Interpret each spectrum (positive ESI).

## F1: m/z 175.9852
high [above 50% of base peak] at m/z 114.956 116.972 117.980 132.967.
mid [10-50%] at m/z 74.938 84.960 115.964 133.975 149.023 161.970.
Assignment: Reads as inorganic or metal-containing ion. Estimated probability 0.80. tR 28.0 min.

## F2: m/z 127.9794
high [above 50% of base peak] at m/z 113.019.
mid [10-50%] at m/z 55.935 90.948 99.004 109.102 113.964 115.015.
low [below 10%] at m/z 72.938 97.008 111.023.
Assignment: Probably not a sample metabolite as such: iron adduct ion, FeC3H6NO+. This scan alone may not settle the call. Estimated probability 0.95. tR 28.0 min.

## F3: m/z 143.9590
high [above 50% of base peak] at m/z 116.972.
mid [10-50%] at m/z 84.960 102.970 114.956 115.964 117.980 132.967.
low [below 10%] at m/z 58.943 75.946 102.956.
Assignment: Reads as inorganic or metal-containing ion. Estimated probability 0.80. tR 28.0 min.

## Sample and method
Organism or sample type: Pavona decussata
MS platform: ThermoTM Q-ExactiveTM mass spectrometer
Preparation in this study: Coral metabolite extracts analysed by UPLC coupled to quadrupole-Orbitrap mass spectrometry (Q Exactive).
Material: coral
Data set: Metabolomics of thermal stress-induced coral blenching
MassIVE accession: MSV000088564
